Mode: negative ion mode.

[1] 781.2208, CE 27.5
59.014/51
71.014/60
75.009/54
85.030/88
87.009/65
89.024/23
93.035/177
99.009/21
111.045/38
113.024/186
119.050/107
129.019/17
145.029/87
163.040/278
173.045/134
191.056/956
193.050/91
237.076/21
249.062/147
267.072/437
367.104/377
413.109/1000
Tentative composition C35H41O20-. Confidence 0.75.

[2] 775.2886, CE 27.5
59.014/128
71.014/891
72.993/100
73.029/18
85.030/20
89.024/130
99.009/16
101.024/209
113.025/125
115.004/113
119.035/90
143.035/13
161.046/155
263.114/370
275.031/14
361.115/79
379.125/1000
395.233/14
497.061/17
Fragments with one fitting formula: 161.046 C6H9O5-, 115.004 C4H3O4-, 113.025 C5H5O3-, 101.024 C4H5O3-, 89.024 C3H5O3-, 72.993 C2HO3-, 71.014 C3H3O2-, 59.014 C2H3O2-. No confident formula. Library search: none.

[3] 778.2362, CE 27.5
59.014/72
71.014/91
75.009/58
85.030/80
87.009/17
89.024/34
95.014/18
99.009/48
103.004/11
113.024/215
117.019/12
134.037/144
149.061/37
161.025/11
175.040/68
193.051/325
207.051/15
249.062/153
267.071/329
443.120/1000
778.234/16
Fragments with one fitting formula: 113.024 C5H5O3-, 85.030 C4H5O2-, 75.009 C2H3O3-, 71.014 C3H3O2-, 59.014 C2H3O2-. No confident formula. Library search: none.

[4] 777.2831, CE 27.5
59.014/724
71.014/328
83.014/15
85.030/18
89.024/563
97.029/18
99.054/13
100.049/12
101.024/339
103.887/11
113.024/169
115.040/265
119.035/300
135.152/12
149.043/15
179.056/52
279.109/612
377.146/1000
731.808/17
Tentative composition C34H49O20-. Confidence 0.81.

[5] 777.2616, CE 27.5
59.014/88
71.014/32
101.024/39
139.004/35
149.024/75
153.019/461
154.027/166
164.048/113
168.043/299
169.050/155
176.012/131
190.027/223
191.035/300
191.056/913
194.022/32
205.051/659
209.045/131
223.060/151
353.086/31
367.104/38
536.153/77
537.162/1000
Tentative composition C37H45O18-. Confidence 0.58.

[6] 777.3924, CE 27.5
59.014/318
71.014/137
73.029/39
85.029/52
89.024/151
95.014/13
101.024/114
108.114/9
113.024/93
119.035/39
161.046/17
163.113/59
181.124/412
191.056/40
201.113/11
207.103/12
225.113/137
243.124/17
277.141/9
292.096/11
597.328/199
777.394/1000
Precursor loses C6H12O6 to 597.328. Fragments with one fitting formula: 163.113 C11H15O-, 113.024 C5H5O3-, 101.024 C4H5O3-, 89.024 C3H5O3-, 85.029 C4H5O2-, 73.029 C3H5O2-, 71.014 C3H3O2-, 59.014 C2H3O2-. No confident formula. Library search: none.

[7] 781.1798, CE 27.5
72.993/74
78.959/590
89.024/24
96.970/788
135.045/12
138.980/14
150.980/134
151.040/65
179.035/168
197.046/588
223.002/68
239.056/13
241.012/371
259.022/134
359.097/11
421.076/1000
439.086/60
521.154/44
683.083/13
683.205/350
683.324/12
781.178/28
Precursor loses H3PO4 to 683.205. Fragments with one fitting formula: 72.993 C2HO3-. No confident formula. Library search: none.

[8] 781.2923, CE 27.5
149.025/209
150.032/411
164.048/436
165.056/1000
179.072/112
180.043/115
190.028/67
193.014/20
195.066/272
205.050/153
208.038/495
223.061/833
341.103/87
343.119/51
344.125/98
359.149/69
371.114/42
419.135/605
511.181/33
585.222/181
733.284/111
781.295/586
Tentative composition C37H49O18-. Confidence 0.83.

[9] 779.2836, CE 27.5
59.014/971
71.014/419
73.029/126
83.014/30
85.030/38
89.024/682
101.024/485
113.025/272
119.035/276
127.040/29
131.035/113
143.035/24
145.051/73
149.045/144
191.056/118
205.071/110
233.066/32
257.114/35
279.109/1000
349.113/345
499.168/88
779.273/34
Tentative composition C30H51O23-. Confidence 0.58.
Possible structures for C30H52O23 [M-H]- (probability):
- CC1OC(O)C(O)C(O)C1OC1CCC(OC2OC(CO)C(OC3OC(CO)C(OC4OC(CO)C(O)C(O)C4O)C(O)C3O)C(O)C2O)C(O)C1O, p=0.29
- CC1OC(OC2C(O)C(C)OC(OC3C(OC4C(OC5C(O)C(O)OC(CO)C5O)OC(CO)C(O)C4O)OC(CO)C(O)C3O)C2O)C(O)CC1O, p=0.05
- CC1OC(OC2C(C)OC(OCC3OC(O)C(OC4OC(CO)C(O)C(O)C4OC4OC(C)C(O)C(O)C4O)C(O)C3O)C(O)C2O)C(O)C(O)C1O, p=0.04
- none of these, p=0.62

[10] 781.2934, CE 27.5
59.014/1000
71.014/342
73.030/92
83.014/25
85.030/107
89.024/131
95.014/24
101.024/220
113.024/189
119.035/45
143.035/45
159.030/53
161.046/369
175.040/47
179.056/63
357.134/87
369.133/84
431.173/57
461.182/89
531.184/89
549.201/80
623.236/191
C37H49O18-; most likely C37H50O18 as [M-H]-. No structure assigned. Confidence 0.70.

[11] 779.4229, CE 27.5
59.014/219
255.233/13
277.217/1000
Tentative composition C41H63O14-. Confidence 0.61.

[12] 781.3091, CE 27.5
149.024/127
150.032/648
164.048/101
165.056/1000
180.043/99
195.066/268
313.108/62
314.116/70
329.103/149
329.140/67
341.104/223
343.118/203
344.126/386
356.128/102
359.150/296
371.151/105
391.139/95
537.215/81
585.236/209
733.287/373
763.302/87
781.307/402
C41H49O15-; most likely C41H50O15 as [M-H]-. No structure assigned. Confidence 0.81.
Possible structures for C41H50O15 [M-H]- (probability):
- COc1cc(C(O)C(CO)Oc2ccc(C(O)C(CO)Oc3c(OC)cc(C4Oc5c(OC)cc(CCCO)cc5C4CO)cc3OC)cc2OC)ccc1O (in silico), p=0.13
- none of these, p=0.87

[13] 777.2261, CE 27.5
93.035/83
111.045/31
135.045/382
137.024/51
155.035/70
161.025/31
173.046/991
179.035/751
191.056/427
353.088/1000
Fragments with one fitting formula: 155.035 C7H7O4-, 93.035 C6H5O-. No confident formula. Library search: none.

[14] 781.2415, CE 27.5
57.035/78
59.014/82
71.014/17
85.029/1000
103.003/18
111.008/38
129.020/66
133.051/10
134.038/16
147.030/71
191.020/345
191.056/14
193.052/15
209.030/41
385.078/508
Fragments with one fitting formula: 129.020 C5H5O4-, 85.029 C4H5O2-, 59.014 C2H3O2-, 57.035 C3H5O-. No confident formula. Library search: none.

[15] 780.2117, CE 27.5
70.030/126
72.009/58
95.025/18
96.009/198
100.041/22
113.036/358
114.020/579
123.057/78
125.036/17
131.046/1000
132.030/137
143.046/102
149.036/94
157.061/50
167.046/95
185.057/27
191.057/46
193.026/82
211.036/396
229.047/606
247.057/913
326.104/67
Fragments with one fitting formula: 143.046 C5H7N2O3-, 123.057 C6H7N2O-, 114.020 C4H4NO3-, 113.036 C4H5N2O2-, 96.009 C4H2NO2-, 72.009 C2H2NO2-, 70.030 C3H4NO-. No confident formula. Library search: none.

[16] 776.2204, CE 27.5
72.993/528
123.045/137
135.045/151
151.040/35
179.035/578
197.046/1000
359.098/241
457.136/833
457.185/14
Fragments with one fitting formula: 123.045 C7H7O2-, 72.993 C2HO3-. No confident formula. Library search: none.

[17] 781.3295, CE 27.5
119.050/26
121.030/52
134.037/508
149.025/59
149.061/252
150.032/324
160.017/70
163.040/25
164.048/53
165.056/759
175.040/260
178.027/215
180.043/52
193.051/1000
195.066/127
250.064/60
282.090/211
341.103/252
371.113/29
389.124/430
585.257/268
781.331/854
Tentative composition C38H53O17-. Confidence 0.81.

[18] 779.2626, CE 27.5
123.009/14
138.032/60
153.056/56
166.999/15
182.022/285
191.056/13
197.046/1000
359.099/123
Tentative composition C33H47O21-. Confidence 0.58.

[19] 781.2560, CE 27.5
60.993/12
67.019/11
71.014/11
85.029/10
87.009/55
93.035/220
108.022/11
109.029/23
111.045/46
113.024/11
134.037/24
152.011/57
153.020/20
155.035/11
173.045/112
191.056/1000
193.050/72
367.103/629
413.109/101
Fragments with one fitting formula: 93.035 C6H5O-, 87.009 C3H3O3-. No confident formula. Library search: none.

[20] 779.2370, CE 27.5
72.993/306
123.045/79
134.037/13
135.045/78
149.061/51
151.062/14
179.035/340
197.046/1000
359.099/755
Fragments with one fitting formula: 123.045 C7H7O2-, 72.993 C2HO3-. No confident formula. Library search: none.

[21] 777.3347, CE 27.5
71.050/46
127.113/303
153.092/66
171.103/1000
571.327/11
Fragments with one fitting formula: 171.103 C9H15O3-, 127.113 C8H15O-. No confident formula. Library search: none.

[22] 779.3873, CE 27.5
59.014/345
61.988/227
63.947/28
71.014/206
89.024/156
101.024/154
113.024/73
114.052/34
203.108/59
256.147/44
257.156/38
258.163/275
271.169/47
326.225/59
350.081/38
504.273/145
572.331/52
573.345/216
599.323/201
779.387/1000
Precursor loses C6H12O6 to 599.323. Fragments with one fitting formula: 113.024 C5H5O3-, 101.024 C4H5O3-, 89.024 C3H5O3-, 71.014 C3H3O2-, 59.014 C2H3O2-. No confident formula. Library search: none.

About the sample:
Source given for the study: Coptis chinensis
MS platform: Q Exactive
Title: Reference metabolome of Coptis chinensis, several tissues, redundant spectra removed
